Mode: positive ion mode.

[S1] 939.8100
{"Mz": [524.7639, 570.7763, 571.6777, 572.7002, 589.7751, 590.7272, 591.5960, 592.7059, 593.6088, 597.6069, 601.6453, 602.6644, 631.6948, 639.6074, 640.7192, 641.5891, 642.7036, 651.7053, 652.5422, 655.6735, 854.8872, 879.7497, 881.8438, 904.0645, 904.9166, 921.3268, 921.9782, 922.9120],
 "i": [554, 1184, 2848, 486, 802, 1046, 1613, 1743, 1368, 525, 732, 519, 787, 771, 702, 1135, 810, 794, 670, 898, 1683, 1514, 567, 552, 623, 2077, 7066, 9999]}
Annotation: Best ion formula, uncertain: C59H107N2O6+. This ion alone may not settle the call. tR 1658 s.

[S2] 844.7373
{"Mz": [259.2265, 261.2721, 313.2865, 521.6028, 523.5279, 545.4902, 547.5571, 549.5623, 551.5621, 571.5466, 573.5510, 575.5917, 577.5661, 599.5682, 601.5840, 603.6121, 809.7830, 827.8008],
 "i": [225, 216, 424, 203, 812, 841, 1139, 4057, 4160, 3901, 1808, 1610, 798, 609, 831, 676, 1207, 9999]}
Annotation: Best ion formula, uncertain: C53H98NO6+. tR 1623 s.

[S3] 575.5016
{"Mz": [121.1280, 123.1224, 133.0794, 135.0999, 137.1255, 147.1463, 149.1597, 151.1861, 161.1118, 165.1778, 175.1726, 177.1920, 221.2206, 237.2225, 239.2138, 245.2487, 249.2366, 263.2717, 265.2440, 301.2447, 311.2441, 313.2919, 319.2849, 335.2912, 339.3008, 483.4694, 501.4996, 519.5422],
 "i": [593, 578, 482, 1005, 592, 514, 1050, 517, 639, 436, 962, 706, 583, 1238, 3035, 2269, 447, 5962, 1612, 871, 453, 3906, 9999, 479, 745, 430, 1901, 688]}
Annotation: The ion is C37H67O4+. This scan alone may not settle the call. tR 1664 s.

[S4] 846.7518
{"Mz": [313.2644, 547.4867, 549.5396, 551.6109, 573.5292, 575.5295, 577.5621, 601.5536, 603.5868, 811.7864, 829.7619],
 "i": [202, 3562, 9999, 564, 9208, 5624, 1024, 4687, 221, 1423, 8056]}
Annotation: The ion is C53H100NO6+. This scan alone may not settle the call. Much of the strong signal is not assigned to this ion. tR 1640 s.

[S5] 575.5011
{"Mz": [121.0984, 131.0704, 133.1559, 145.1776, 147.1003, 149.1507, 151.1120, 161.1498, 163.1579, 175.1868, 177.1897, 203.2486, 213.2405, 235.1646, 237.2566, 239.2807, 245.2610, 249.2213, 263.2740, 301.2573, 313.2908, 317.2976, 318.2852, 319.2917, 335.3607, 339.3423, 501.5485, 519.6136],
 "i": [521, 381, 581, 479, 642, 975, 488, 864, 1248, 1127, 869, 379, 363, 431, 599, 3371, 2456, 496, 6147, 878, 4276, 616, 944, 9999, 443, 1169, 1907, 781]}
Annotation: The ion is C37H67O4+. This scan alone may not settle the call. tR 1644 s.

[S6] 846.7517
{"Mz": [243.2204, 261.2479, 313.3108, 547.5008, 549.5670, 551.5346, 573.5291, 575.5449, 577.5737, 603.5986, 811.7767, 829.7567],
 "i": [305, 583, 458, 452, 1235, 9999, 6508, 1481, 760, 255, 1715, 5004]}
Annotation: The ion is C53H100NO6+. This scan alone may not settle the call. tR 1651 s.

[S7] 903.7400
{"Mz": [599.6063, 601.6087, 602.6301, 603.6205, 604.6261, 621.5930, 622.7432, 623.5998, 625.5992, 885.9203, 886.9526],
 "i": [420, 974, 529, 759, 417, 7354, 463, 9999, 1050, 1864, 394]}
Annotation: The ion is C57H100NaO6+. This scan alone may not settle the call. tR 1642 s.

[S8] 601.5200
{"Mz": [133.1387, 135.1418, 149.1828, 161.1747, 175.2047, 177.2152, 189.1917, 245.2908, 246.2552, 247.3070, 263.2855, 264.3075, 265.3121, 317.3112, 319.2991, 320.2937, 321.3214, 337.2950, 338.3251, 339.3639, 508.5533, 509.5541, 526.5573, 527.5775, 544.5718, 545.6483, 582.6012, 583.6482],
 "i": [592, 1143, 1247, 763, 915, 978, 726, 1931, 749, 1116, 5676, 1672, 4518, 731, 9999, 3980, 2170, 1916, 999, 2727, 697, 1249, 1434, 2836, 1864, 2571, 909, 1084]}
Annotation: Best ion formula, uncertain: C39H69O4+. This scan alone may not settle the call. tR 1640 s.

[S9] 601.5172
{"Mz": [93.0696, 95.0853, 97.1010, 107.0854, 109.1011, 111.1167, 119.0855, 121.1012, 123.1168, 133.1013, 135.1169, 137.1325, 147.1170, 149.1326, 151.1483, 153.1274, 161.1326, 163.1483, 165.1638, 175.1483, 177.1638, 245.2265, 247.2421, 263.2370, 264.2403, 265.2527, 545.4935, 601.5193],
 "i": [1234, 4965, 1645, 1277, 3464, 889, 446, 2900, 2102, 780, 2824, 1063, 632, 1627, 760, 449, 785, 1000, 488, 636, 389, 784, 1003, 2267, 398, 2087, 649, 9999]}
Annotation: Best ion formula, uncertain: C39H69O4+. (p = 0.85). tR 1664 s.
Annotated peaks: 601.5193 C39H69O4+ precursor | 545.4935 C36H65O3+ (loss of C3H4O) | 265.2527 C18H33O+ | 263.2370 C18H31O+ | 247.2421 C18H31+ | 245.2265 C18H29+ | 177.1638 C13H21+ | 175.1483 C13H19+ | 165.1638 C12H21+ | 163.1483 C12H19+ | 161.1326 C12H17+ | 153.1274 C10H17O+ | 151.1483 C11H19+ | 149.1326 C11H17+ | 147.1170 C11H15+ | 137.1325 C10H17+ | 135.1169 C10H15+ | 133.1013 C10H13+ | 123.1168 C9H15+ | 121.1012 C9H13+ | 119.0855 C9H11+ | 111.1167 C8H15+ | 109.1011 C8H13+ | 107.0854 C8H11+ | 97.1010 C7H13+ | 95.0853 C7H11+ | 93.0696 C7H9+

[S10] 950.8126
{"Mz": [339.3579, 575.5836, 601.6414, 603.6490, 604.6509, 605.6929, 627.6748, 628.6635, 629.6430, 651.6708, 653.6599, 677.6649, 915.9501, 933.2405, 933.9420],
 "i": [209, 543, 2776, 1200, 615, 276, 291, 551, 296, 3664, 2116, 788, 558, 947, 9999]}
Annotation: The ion is C61H108NO6+. This scan alone may not settle the call. Much of the strong signal is not assigned to this ion. tR 1653 s.

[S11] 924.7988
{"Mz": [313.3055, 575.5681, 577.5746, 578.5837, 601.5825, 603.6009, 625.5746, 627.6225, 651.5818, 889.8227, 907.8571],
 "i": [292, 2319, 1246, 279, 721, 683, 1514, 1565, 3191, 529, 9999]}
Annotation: Best ion formula, uncertain: C59H106NO6+. Much of the strong signal is not assigned to this ion. tR 1652 s.

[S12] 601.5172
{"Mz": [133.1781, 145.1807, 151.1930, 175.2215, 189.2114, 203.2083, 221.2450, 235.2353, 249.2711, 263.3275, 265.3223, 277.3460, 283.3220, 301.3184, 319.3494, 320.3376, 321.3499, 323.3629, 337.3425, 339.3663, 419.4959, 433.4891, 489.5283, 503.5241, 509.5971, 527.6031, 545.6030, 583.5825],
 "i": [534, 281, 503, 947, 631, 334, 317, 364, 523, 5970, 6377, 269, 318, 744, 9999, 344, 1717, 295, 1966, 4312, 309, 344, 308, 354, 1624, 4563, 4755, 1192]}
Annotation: Best ion formula, uncertain: C39H69O4+. This scan alone may not settle the call. tR 1664 s.

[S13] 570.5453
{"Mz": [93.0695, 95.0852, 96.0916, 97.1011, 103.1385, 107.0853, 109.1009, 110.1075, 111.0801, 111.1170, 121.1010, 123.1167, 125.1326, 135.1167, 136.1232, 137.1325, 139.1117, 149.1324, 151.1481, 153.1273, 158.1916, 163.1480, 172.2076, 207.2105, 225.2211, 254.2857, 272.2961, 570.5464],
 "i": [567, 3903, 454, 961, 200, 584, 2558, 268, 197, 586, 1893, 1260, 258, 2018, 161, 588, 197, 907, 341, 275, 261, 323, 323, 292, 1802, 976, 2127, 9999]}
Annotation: Best ion formula, uncertain: C35H72NO4+. This scan alone may not settle the call. (p = 0.63). tR 1660 s.
Annotated peaks: 570.5464 C35H72NO4+ precursor | 225.2211 C15H29O+ | 207.2105 C15H27+ | 163.1480 C12H19+ | 153.1273 C10H17O+ | 151.1481 C11H19+ | 149.1324 C11H17+ | 139.1117 C9H15O+ | 137.1325 C10H17+ | 135.1167 C10H15+ | 125.1326 C9H17+ | 123.1167 C9H15+ | 121.1010 C9H13+ | 111.1170 C8H15+ | 111.0801 C7H11O+ | 109.1009 C8H13+ | 107.0853 C8H11+ | 97.1011 C7H13+ | 95.0852 C7H11+ | 93.0695 C7H9+

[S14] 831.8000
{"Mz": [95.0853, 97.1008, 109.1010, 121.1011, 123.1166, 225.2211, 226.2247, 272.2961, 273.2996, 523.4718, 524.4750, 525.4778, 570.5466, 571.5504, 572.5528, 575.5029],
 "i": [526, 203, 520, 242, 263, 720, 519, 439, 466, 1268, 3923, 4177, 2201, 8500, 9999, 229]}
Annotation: Small ions: 109.1010 C8H13+, 95.0853 C7H11+. tR 1660 s.

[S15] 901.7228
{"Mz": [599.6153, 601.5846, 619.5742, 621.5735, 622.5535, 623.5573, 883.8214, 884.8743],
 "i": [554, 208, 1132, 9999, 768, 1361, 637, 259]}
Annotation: The ion is C57H98NaO6+. This scan alone may not settle the call. tR 1614 s.

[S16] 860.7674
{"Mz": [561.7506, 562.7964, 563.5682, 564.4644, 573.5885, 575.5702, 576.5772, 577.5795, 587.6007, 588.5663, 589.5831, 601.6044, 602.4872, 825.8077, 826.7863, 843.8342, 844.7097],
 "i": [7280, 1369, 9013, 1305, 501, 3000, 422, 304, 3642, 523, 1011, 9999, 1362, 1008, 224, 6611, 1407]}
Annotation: Best ion formula, uncertain: C54H102NO6+. This scan alone may not settle the call. tR 1649 s.

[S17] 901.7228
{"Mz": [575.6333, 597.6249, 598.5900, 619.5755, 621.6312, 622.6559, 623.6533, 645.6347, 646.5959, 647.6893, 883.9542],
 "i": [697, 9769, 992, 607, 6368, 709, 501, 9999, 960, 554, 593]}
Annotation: Likely formula C57H98O6 ([M+Na]+, ion C57H98NaO6+). Class: Glycerolipids. This scan alone may not settle the call. (p = 0.91). tR 1632 s.
Annotated peaks: 645.6347 C47H81+ | 619.5755 C42H76NaO+

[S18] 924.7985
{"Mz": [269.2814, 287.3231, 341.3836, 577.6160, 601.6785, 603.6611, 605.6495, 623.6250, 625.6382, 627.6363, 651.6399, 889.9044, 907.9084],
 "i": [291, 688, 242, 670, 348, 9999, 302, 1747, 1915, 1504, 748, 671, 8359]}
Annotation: The ion is C59H106NO6+. This scan alone may not settle the call. tR 1662 s.

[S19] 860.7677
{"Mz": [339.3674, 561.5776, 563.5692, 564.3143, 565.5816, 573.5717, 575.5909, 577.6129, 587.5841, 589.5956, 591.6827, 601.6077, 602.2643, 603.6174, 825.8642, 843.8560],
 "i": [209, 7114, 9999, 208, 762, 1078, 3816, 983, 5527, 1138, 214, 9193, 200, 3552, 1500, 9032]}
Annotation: Best ion formula, uncertain: C54H102NO6+. tR 1657 s.

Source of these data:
Source: Homo sapiens
Instrument: LTQ Velos ETD
This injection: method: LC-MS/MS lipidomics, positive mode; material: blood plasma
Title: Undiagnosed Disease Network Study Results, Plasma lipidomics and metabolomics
